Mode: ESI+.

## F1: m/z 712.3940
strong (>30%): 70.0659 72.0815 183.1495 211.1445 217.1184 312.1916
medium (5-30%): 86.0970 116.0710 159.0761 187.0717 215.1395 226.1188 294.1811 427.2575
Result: Fragments with one fitting formula: 159.0761 C6H11N2O3+, 116.0710 C5H10NO2+, 86.0970 C5H12N+, 72.0815 C4H10N+, 70.0659 C4H8N+. Often a marker: 86.0970 (leucine or isoleucine immonium), 70.0659 (proline immonium); isomers are possible. Retention 288 s.

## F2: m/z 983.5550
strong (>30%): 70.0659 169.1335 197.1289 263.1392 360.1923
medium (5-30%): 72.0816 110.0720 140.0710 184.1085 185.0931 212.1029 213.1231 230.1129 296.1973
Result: Tentative composition C48H75N10O12+. (p = 0.70). Retention 361 s.
Peak formulas, by exact mass: m/z 296.1973 C15H26N3O3+; m/z 263.1392 C14H19N2O3+; m/z 230.1129 C7H14N6O3+•; m/z 213.1231 C10H17N2O3+; m/z 212.1029 C9H14N3O3+; m/z 197.1289 C10H17N2O2+; m/z 185.0931 C8H13N2O3+; m/z 184.1085 C8H14N3O2+; m/z 169.1335 C9H17N2O+; m/z 140.0710 C7H10NO2+; m/z 110.0720 C5H8N3+; m/z 72.0816 C4H10N+; m/z 70.0659 C4H8N+

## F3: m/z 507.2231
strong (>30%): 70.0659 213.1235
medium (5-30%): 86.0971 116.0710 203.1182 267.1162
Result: Fragments with one fitting formula: 116.0710 C5H10NO2+, 86.0971 C5H12N+, 70.0659 C4H8N+. Often a marker: 70.0659 (proline immonium); isomers are possible. Retention 272 s.

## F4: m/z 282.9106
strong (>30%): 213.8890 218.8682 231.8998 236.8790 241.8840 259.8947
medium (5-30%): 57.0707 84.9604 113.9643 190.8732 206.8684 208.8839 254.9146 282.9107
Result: Reads as inorganic or metal-containing ion. (p = 0.80). Retention 848 s.

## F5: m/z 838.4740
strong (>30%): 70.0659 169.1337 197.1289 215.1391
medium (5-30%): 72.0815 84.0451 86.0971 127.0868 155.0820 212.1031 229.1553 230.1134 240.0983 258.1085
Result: Fragments with one fitting formula: 155.0820 C7H11N2O2+, 127.0868 C6H11N2O+, 86.0971 C5H12N+, 84.0451 C4H6NO+, 72.0815 C4H10N+, 70.0659 C4H8N+. Often a marker: 86.0971 (leucine or isoleucine immonium), 70.0659 (proline immonium); isomers are possible. Retention 294 s.

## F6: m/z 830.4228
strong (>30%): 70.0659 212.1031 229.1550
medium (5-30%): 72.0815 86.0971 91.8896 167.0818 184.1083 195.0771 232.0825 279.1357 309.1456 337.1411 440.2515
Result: Fragments with one fitting formula: 167.0818 C8H11N2O2+, 86.0971 C5H12N+, 72.0815 C4H10N+, 70.0659 C4H8N+. Often a marker: 70.0659 (proline immonium); isomers are possible. Retention 307 s.

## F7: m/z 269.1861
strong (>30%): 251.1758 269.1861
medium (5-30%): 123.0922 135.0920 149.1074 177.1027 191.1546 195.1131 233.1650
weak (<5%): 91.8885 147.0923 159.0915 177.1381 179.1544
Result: C14H25N2O3+; most likely C14H24N2O3 as [M+H]+. No structure assigned. (p = 0.84). Retention 346 s.
Peak formulas, by exact mass: m/z 269.1861 precursor; m/z 251.1758 C14H23N2O2+ loss of H2O; m/z 233.1650 C14H21N2O+ loss of 2 H2O; m/z 195.1131 C10H15N2O2+ loss of C4H10O; m/z 191.1546 C12H19N2+ loss of C2H6O3; m/z 179.1544 C11H19N2+ loss of C3H6O3; m/z 177.1381 C11H17N2+ loss of C3H8O3; m/z 149.1074 C9H13N2+ loss of C5H12O3; m/z 147.0923 C9H11N2+ loss of C5H14O3; m/z 135.0920 C8H11N2+ loss of C6H14O3; m/z 123.0922 C7H11N2+ loss of C7H14O3

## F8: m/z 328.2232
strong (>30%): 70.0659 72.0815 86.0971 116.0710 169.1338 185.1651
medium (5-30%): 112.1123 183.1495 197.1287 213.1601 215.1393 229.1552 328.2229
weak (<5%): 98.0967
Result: Tentatively Leu-Val-Pro, CC(C)CC(N)C(=O)NC(C(=O)N1CCCC1C(=O)O)C(C)C or a related isomer (C16H29N3O4, [M+H]+). Class: Carboxylic acids and derivatives. (p = 0.51). Retention 273 s.
Peak formulas, by exact mass: m/z 328.2229 precursor; m/z 229.1552 C11H21N2O3+ loss of C5H9NO; m/z 215.1393 C10H19N2O3+ loss of C6H11NO; m/z 213.1601 C11H21N2O2+ loss of C5H9NO2; m/z 197.1287 C10H17N2O2+ loss of C6H13NO2; m/z 185.1651 C10H21N2O+ loss of C6H9NO3; m/z 183.1495 C10H19N2O+ loss of C6H11NO3; m/z 169.1338 C9H17N2O+ loss of C7H13NO3; m/z 116.0710 C5H10NO2+; m/z 112.1123 C7H14N+; m/z 98.0967 C6H12N+; m/z 86.0971 C5H12N+; m/z 72.0815 C4H10N+; m/z 70.0659 C4H8N+
Candidates for C16H29N3O4 [M+H]+, with the chance of each: Ile-Val-Pro, CCC(C)C(N)C(=O)NC(C(=O)N1CCCC1C(=O)O)C(C)C (0.14); Leu-Val-Pro, CC(C)CC(N)C(=O)NC(C(=O)N1CCCC1C(=O)O)C(C)C (0.06); Val-Ile-Pro, CCC(C)C(NC(=O)C(N)C(C)C)C(=O)N1CCCC1C(=O)O (0.06); none of these (0.74)

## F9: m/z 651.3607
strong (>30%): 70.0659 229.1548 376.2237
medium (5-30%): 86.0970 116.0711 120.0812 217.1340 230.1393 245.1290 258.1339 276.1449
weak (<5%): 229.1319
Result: Fragments with one fitting formula: 120.0812 C8H10N+, 116.0711 C5H10NO2+, 86.0970 C5H12N+, 70.0659 C4H8N+. Often a marker: 120.0812 (phenylalanine immonium), 70.0659 (proline immonium); isomers are possible. Retention 402 s.

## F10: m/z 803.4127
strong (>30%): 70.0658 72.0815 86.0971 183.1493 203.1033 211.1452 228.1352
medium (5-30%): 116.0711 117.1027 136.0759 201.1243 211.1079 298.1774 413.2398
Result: Fragments with one fitting formula: 136.0759 C8H10NO+, 117.1027 C5H13N2O+, 116.0711 C5H10NO2+, 86.0971 C5H12N+, 72.0815 C4H10N+, 70.0658 C4H8N+. Often a marker: 86.0971 (leucine or isoleucine immonium), 70.0658 (proline immonium); isomers are possible. Retention 287 s.

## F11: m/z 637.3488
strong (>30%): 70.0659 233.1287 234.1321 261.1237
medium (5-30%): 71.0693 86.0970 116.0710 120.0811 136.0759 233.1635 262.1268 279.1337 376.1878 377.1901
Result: Fragments with one fitting formula: 136.0759 C8H10NO+, 120.0811 C8H10N+, 116.0710 C5H10NO2+, 86.0970 C5H12N+, 70.0659 C4H8N+. Often a marker: 120.0811 (phenylalanine immonium), 70.0659 (proline immonium); isomers are possible. Retention 328 s.

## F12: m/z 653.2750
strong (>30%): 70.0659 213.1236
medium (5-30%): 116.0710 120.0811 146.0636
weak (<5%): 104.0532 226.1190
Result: Fragments with one fitting formula: 120.0811 C8H10N+, 116.0710 C5H10NO2+, 70.0659 C4H8N+. Often a marker: 70.0659 (proline immonium); isomers are possible. Ranked ion formulas (unconfirmed): C31H45N2O11S+ (96% of fragment height). Retention 335 s.

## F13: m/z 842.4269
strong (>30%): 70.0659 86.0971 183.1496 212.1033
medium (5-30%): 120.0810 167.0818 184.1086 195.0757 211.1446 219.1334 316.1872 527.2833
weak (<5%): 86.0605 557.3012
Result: C36H60N9O14+; most likely C36H59N9O14 as [M+H]+. No structure assigned. (p = 0.80). Retention 276 s.
Peak formulas, by exact mass: m/z 316.1872 C14H26N3O5+; m/z 212.1033 C9H14N3O3+; m/z 211.1446 C11H19N2O2+; m/z 184.1086 C8H14N3O2+; m/z 183.1496 C10H19N2O+; m/z 167.0818 C8H11N2O2+; m/z 120.0810 C8H10N+; m/z 86.0971 C5H12N+; m/z 86.0605 C4H8NO+; m/z 70.0659 C4H8N+

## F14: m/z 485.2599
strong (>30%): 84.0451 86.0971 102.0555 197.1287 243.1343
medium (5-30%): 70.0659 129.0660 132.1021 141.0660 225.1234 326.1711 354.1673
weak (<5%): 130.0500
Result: Tentative composition C22H37N4O8+. (p = 0.90). Retention 368 s.
Peak formulas, by exact mass: m/z 354.1673 C16H24N3O6+ loss of C6H13NO2; m/z 326.1711 C15H24N3O5+ loss of C7H13NO3; m/z 243.1343 C11H19N2O4+; m/z 225.1234 C11H17N2O3+; m/z 197.1287 C10H17N2O2+; m/z 141.0660 C6H9N2O2+; m/z 132.1021 C6H14NO2+; m/z 130.0500 C5H8NO3+; m/z 129.0660 C5H9N2O2+; m/z 102.0555 C4H8NO2+; m/z 86.0971 C5H12N+; m/z 84.0451 C4H6NO+; m/z 70.0659 C4H8N+
Candidates for C11H18N2O4 [2M+H]+, with the chance of each: Pyroglutamylleucine, CC(C)CC(NC(=O)C1CCC(=O)N1)C(=O)O (0.30); CC(C)CC1NC(=O)C(CCC(=O)O)NC1=O (0.09); PyroglutamylIsoleucine, CCC(C)C(NC(=O)C1CCC(=O)N1)C(=O)O (0.05); none of these (0.56)

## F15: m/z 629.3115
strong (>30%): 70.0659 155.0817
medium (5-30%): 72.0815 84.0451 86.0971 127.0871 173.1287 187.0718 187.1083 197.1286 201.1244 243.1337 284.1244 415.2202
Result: C27H45N6O11+; most likely C27H44N6O11 as [M+H]+. No structure assigned. (p = 0.77). Retention 270 s.
Peak formulas, by exact mass: m/z 284.1244 C12H18N3O5+; m/z 243.1337 C11H19N2O4+; m/z 201.1244 C9H17N2O3+; m/z 197.1286 C10H17N2O2+; m/z 187.1083 C8H15N2O3+; m/z 187.0718 C7H11N2O4+; m/z 173.1287 C8H17N2O2+; m/z 155.0817 C7H11N2O2+; m/z 127.0871 C6H11N2O+; m/z 86.0971 C5H12N+; m/z 84.0451 C4H6NO+; m/z 72.0815 C4H10N+; m/z 70.0659 C4H8N+

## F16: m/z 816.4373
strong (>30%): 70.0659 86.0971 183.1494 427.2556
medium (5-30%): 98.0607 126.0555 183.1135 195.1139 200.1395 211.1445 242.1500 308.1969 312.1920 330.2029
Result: Fragments with one fitting formula: 126.0555 C6H8NO2+, 98.0607 C5H8NO+, 86.0971 C5H12N+, 70.0659 C4H8N+. Often a marker: 86.0971 (leucine or isoleucine immonium), 70.0659 (proline immonium); isomers are possible. Retention 309 s.

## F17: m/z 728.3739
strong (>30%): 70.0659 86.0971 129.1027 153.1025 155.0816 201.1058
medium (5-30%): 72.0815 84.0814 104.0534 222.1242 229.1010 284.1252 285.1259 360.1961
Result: Fragments with one fitting formula: 155.0816 C7H11N2O2+, 153.1025 C8H13N2O+, 129.1027 C6H13N2O+, 86.0971 C5H12N+, 84.0814 C5H10N+, 72.0815 C4H10N+, 70.0659 C4H8N+. Often a marker: 86.0971 (leucine or isoleucine immonium), 84.0814 (lysine or pipecolate immonium), 70.0659 (proline immonium); isomers are possible. Retention 267 s.

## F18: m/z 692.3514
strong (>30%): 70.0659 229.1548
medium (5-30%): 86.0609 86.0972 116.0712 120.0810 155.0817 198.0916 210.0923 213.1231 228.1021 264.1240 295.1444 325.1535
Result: C33H50N5O11+; most likely C33H49N5O11 as [M+H]+. No structure assigned. Class: Carboxylic acids and derivatives. (p = 0.76). Retention 299 s.
Peak formulas, by exact mass: m/z 295.1444 C18H19N2O2+; m/z 229.1548 C11H21N2O3+; m/z 228.1021 C14H14NO2+; m/z 213.1231 C10H17N2O3+; m/z 210.0923 C14H12NO+; m/z 198.0916 C13H12NO+; m/z 155.0817 C7H11N2O2+; m/z 120.0810 C8H10N+; m/z 116.0712 C5H10NO2+; m/z 86.0972 C5H12N+; m/z 86.0609 C4H8NO+; m/z 70.0659 C4H8N+

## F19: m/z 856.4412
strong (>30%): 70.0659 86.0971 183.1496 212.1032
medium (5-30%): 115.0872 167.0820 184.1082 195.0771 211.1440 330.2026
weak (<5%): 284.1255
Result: Tentative composition C37H62N9O14+. (p = 0.89). Retention 280 s.
Peak formulas, by exact mass: m/z 330.2026 C15H28N3O5+; m/z 212.1032 C9H14N3O3+; m/z 211.1440 C11H19N2O2+; m/z 195.0771 C9H11N2O3+; m/z 184.1082 C8H14N3O2+; m/z 183.1496 C10H19N2O+; m/z 167.0820 C8H11N2O2+; m/z 115.0872 C5H11N2O+; m/z 86.0971 C5H12N+; m/z 70.0659 C4H8N+

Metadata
Source: Bacteroides vulgatus
Mass spectrometer: Q Exactive
Preparation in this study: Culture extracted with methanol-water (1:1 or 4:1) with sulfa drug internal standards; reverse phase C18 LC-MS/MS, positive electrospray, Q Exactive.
Extract: methanol-water 4:1
Time: 24 h
Treatment: no chemical mixture (control)
Method: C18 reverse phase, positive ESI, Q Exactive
Strain: ATCC 8482
Data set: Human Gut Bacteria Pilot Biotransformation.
